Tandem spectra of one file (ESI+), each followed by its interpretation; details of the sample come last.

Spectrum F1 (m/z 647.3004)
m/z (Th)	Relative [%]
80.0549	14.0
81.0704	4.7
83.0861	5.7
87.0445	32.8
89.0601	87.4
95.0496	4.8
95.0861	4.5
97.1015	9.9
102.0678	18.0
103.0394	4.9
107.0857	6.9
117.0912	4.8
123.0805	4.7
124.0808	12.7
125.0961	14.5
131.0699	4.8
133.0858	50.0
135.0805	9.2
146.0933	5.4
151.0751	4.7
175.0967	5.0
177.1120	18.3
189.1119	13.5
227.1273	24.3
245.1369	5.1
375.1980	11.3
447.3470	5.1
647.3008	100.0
Low-mass fragments fit 135.0805 C9H11O+, 125.0961 C8H13O+, 123.0805 C8H11O+, 117.0912 C6H13O2+, 107.0857 C8H11+, 103.0394 C4H7O3+, 97.1015 C7H13+, 95.0861 C7H11+, 95.0496 C6H7O+, 89.0601 C4H9O2+, 87.0445 C4H7O2+, 83.0861 C6H11+, 81.0704 C6H9+. Possible markers: 89.0601 (polyethylene glycol unit). RT 264 s.

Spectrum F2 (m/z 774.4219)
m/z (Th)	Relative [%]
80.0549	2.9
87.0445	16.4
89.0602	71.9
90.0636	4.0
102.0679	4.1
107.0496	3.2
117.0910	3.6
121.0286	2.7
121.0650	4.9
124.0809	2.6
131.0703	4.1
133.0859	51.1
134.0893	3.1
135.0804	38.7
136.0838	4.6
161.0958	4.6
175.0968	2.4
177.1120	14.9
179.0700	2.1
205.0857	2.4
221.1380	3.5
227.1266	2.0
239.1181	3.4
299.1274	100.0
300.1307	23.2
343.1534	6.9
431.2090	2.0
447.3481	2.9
Low-mass fragments fit 89.0602 C4H9O2+, 87.0445 C4H7O2+. Possible markers: 89.0602 (polyethylene glycol unit). RT 265 s.

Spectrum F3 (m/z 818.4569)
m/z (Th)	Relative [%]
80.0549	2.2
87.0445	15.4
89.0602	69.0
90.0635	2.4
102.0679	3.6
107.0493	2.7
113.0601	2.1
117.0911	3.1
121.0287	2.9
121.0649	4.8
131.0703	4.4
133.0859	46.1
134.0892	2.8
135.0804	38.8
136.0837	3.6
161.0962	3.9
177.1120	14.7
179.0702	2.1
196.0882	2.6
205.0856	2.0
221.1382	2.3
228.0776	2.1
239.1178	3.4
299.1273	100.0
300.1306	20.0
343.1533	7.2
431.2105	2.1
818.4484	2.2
Low-mass fragments fit 89.0602 C4H9O2+, 87.0445 C4H7O2+. Possible markers: 89.0602 (polyethylene glycol unit). RT 265 s.

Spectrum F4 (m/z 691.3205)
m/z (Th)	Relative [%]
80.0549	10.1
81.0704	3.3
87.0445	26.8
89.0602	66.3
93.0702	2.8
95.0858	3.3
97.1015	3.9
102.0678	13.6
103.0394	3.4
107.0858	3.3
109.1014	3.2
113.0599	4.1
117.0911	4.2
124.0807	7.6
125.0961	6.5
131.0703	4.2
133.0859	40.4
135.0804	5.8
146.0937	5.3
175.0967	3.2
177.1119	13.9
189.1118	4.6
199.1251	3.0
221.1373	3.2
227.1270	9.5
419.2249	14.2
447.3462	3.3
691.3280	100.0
Low-mass fragments fit 117.0911 C6H13O2+, 113.0599 C6H9O2+, 107.0858 C8H11+, 103.0394 C4H7O3+, 97.1015 C7H13+, 89.0602 C4H9O2+, 87.0445 C4H7O2+. Possible markers: 89.0602 (polyethylene glycol unit). RT 264 s.

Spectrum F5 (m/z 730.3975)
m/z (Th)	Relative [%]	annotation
80.0549	4.5
87.0445	15.6	C4H7O2+
89.0602	73.5	C4H9O2+
90.0636	3.5
102.0679	4.8
107.0494	2.9
113.0599	2.2
117.0911	3.6
121.0286	2.4
121.0648	4.4	C8H9O+
124.0808	2.8
131.0703	3.6
133.0859	47.7
134.0892	3.4
135.0803	36.3	C9H11O+
136.0838	3.5
146.0935	2.4
161.0959	3.8
177.1120	14.4	C8H17O4+
196.0872	2.7
221.1382	3.0
228.0775	2.2
239.1179	3.0
299.1273	100.0	C18H19O4+
300.1307	21.1
343.1534	6.7	C20H23O5+
431.2060	2.5
713.3749	2.4
Best ion formula, uncertain: C36H60NO14+. RT 264 s.
Chance of each structure for C36H56O14 [M+NH4]+: CC(C)(c1ccc(O)cc1)c1ccc(OC(=O)OCCOCCOCCOCCOCCOCCOCCOCCOCCOCCO)cc1 (in silico) 0.10; none of these 0.90

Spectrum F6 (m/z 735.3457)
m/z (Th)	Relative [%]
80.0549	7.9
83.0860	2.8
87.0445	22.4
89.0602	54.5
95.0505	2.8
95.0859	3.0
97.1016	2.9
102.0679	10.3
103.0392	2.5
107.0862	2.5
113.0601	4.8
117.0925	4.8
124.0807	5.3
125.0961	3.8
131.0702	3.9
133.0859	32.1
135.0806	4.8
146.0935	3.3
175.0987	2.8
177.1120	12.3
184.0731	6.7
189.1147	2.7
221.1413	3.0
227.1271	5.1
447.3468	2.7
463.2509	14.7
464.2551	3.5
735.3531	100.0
Low-mass fragments fit 135.0806 C9H11O+, 113.0601 C6H9O2+, 97.1016 C7H13+, 95.0859 C7H11+, 89.0602 C4H9O2+, 87.0445 C4H7O2+, 83.0860 C6H11+. Possible markers: 89.0602 (polyethylene glycol unit). RT 265 s.

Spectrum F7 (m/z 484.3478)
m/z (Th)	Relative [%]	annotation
87.0445	2.9
89.0602	13.6	C4H9O2+
95.0860	2.2
99.0444	2.6
101.0601	100.0	C5H9O2+
102.0644	5.4
107.0857	2.1
117.0912	4.7	C6H13O2+
125.0964	2.7
133.0859	9.1
135.0804	7.8	C9H11O+
159.1018	3.0
177.1119	4.3	C8H17O4+
299.1274	11.9
300.1307	2.2
Likely formula C23H46O9 ([M+NH4]+, ion C23H50NO9+). RT 264 s.

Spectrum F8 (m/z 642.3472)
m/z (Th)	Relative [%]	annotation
80.0549	7.1
87.0445	14.9	C4H7O2+
89.0602	80.8	C4H9O2+
90.0635	3.6
95.0494	2.7
102.0679	7.6
107.0495	2.8
107.0859	2.5
117.0913	2.6
121.0285	2.6
121.0649	4.2	C8H9O+
124.0808	4.3
125.0962	3.3
131.0705	3.0
133.0859	51.9
134.0893	3.4
135.0804	34.1	C9H11O+
136.0837	3.3
146.0934	2.4
161.0959	3.4
177.1119	17.3	C8H17O4+
221.1379	4.0	C10H21O5+
239.1174	2.7
299.1274	100.0	C18H19O4+
300.1308	22.2
343.1532	6.6	C20H23O5+
447.3458	3.2
625.3203	4.1	C32H49O12+
Best ion formula, uncertain: C32H52NO12+. RT 263 s.
Chance of each structure for C32H48O12 [M+NH4]+: CC(C)(c1ccc(O)cc1)c1ccc(OC(=O)OCCOCCOCCOCCOCCOCCOCCOCCO)cc1 (in silico) 0.10; none of these 0.90

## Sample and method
Listed for the study as a whole: Homo sapiens, environmental samples
Instrument: Orbitrap (Q-Exactive)
Study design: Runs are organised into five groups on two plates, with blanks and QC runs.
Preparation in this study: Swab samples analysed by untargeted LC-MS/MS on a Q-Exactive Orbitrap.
Material: swab
MassIVE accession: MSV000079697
